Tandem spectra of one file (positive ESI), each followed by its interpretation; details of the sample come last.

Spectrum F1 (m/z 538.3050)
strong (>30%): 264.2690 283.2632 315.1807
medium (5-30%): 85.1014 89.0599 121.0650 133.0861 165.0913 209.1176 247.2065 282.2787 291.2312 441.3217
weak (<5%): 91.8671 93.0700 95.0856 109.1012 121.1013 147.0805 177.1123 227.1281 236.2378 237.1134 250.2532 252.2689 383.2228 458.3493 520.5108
Tentative formulas, best first: C25H48NO9S+ (score 0.40, explains 89%); C25H50NO7P2+ (score 0.11, explains 94%). Small ions: 165.0913 C10H13O2+, 133.0861 C6H13O3+, 121.0650 C8H9O+, 89.0599 C4H9O2+, 85.1014 C6H13+. Often a marker: 133.0861 (polyethylene glycol unit), 89.0599 (polyethylene glycol unit); isomers are possible. RT 11.8 min.

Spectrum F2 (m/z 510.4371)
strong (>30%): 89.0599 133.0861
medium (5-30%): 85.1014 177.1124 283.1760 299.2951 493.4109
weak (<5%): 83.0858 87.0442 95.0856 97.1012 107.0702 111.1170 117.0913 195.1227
Tentatively CCCCCCCCCCCCCCCOCCOCCOCCOCCOCCOCCO or a related isomer (C27H56O7, [M+NH4]+). Class: Organooxygen compounds. Estimated probability 0.50. RT 12.0 min.
Chance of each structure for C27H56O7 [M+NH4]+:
CCCCCCCCCCCCCCCOCCOCCOCCOCCOCCOCCO, p=0.50
something else, p=0.50
Peaks:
493.4109 C27H57O7+ (loss of NH3)
283.1760 C12H27O7+
97.1012 C7H13+
85.1014 C6H13+
83.0858 C6H11+

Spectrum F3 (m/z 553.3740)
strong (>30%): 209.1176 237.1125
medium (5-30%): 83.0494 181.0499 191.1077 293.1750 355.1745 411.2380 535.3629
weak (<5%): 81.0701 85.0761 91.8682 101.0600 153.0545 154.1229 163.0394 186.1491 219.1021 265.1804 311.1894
Tentative composition C31H53O8+. Estimated probability 0.67. RT 11.5 min.
Peaks:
535.3629 C31H51O7+ (loss of H2O)
411.2380 C22H35O7+
355.1745 C18H27O7+
293.1750 C17H25O4+
237.1125 C13H17O4+
219.1021 C13H15O3+
209.1176 C12H17O3+
191.1077 C12H15O2+
181.0499 C9H9O4+
153.0545 C8H9O3+
101.0600 C5H9O2+
83.0494 C5H7O+

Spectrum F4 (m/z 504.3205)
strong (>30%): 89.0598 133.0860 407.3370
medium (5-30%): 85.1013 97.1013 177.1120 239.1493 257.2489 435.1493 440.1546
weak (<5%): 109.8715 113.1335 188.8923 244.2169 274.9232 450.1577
Likely C12-alkyl-5-ethoxy-sulfate, CCCCCCCCCCCCOCCOCCOCCOCCOCCOS(=O)(=O)O or a close isomer (C22H46O9S, [M+NH4]+). Class: Organic sulfuric acids and derivatives. Estimated probability 0.73. RT 12.5 min.
Chance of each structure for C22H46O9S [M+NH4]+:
C12-alkyl-5-ethoxy-sulfate, CCCCCCCCCCCCOCCOCCOCCOCCOCCOS(=O)(=O)O, p=0.73
something else, p=0.27
Peaks:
407.3370 C22H47O6+ (loss of H3NO3S)
239.1493 C10H23O6+
177.1120 C8H17O4+
133.0860 C6H13O3+
97.1013 C7H13+
89.0598 C4H9O2+
85.1013 C6H13+

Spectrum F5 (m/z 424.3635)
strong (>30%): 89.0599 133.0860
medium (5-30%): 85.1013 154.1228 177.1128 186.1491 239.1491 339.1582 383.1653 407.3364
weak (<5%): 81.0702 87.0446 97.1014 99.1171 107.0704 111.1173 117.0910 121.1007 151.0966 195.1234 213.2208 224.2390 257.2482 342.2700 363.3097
Likely Laureth-5, CCCCCCCCCCCCOCCOCCOCCOCCOCCO or a close isomer (C22H46O6, [M+NH4]+). Class: Organooxygen compounds. Estimated probability 0.81. RT 12.4 min.
Chance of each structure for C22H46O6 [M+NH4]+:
Laureth-5, CCCCCCCCCCCCOCCOCCOCCOCCOCCO, p=0.81
something else, p=0.19
Peaks:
407.3364 C22H47O6+ (loss of NH3)
239.1491 C10H23O6+
186.1491 C10H20NO2+
154.1228 C9H16NO+
107.0704 C4H11O3+
85.1013 C6H13+

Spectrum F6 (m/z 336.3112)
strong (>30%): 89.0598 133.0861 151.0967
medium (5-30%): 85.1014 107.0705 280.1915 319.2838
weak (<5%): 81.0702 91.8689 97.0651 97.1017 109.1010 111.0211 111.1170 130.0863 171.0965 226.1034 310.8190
Likely Triethylene Glycol Monododecyl Ether, CCCCCCCCCCCCOCCOCCOCCO or a close isomer (C18H38O4, [M+NH4]+). Class: Organooxygen compounds. Estimated probability 0.71. RT 12.2 min.
Chance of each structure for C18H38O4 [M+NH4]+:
Triethylene Glycol Monododecyl Ether, CCCCCCCCCCCCOCCOCCOCCO, p=0.71
2-[2-[2-(10-methylundecoxy)ethoxy]ethoxy]ethanol, CC(C)CCCCCCCCCOCCOCCOCCO, p=0.06
2-[2-[2-(3-methylundecoxy)ethoxy]ethoxy]ethanol, CCCCCCCCC(C)CCOCCOCCOCCO, p=0.05
2-[2-[2-(9-methylundecoxy)ethoxy]ethoxy]ethanol, CCC(C)CCCCCCCCOCCOCCOCCO, p=0.04
2-[2-[2-(5-methylundecoxy)ethoxy]ethoxy]ethanol, CCCCCCC(C)CCCCOCCOCCOCCO, p=0.03
something else, p=0.11
Peaks:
319.2838 C18H39O4+ (loss of NH3)
151.0967 C6H15O4+
107.0705 C4H11O3+
85.1014 C6H13+

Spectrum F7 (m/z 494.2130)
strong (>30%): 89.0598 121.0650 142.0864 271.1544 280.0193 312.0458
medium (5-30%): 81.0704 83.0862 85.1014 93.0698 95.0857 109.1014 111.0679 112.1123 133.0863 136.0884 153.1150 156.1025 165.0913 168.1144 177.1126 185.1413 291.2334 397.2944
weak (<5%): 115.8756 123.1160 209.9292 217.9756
Small ions: 165.0913 C10H13O2+, 156.1025 C8H14NO2+, 142.0864 C7H12NO2+, 133.0863 C6H13O3+, 121.0650 C8H9O+, 112.1123 C7H14N+, 109.1014 C8H13+, 95.0857 C7H11+, 93.0698 C7H9+, 89.0598 C4H9O2+, 85.1014 C6H13+, 81.0704 C6H9+. Often a marker: 89.0598 (polyethylene glycol unit); isomers are possible. RT 11.7 min.

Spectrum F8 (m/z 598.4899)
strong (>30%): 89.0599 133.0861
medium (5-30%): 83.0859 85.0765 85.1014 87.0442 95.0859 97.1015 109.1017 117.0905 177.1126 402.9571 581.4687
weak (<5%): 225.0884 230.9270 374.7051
Tentatively CCCCCCCCCCCCCCCOCCOCCOCCOCCOCCOCCOCCOCCO or a related isomer (C31H64O9, [M+NH4]+). Class: Organooxygen compounds. Estimated probability 0.66. RT 12.0 min.
Chance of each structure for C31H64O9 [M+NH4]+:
CCCCCCCCCCCCCCCOCCOCCOCCOCCOCCOCCOCCOCCO, p=0.66
something else, p=0.34
Peaks:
117.0905 C6H13O2+
109.1017 C8H13+
97.1015 C7H13+
95.0859 C7H11+
87.0442 C4H7O2+
85.1014 C6H13+
83.0859 C6H11+

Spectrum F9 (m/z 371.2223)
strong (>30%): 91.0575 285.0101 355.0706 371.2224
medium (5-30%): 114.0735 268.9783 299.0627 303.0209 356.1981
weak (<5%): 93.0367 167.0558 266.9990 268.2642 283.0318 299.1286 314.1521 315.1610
Reads as siloxane background ion. Estimated probability 0.95. RT 11.9 min.

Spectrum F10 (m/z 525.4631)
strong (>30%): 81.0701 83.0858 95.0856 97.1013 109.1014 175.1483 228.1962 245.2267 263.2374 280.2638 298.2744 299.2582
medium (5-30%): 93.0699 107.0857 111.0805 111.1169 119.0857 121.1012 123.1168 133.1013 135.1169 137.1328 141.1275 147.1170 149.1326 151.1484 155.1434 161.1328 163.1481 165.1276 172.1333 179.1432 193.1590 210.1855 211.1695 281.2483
Tentative composition C31H61N2O4+. This ion alone may not settle the call. Estimated probability 0.88. RT 12.0 min.
Peaks:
299.2582 C18H35O3+
298.2744 C18H36NO2+
281.2483 C18H33O2+
280.2638 C18H34NO+
263.2374 C18H31O+
245.2267 C18H29+
228.1962 C13H26NO2+
211.1695 C13H23O2+
210.1855 C13H24NO+
193.1590 C13H21O+
179.1432 C12H19O+
175.1483 C13H19+
172.1333 C9H18NO2+
165.1276 C11H17O+
163.1481 C12H19+
161.1328 C12H17+
155.1434 C10H19O+
151.1484 C11H19+
149.1326 C11H17+
147.1170 C11H15+
141.1275 C9H17O+
137.1328 C10H17+
135.1169 C10H15+
133.1013 C10H13+
123.1168 C9H15+
121.1012 C9H13+
119.0857 C9H11+
111.1169 C8H15+
111.0805 C7H11O+
109.1014 C8H13+
107.0857 C8H11+
97.1013 C7H13+
95.0856 C7H11+
93.0699 C7H9+
83.0858 C6H11+
81.0701 C6H9+

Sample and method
Source given for the study: environmental samples
Acquired on: Q Exactive
Sample: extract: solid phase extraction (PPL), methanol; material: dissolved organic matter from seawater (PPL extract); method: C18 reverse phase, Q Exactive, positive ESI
Dataset: Lab ETNP 2017 and 2018
Accession: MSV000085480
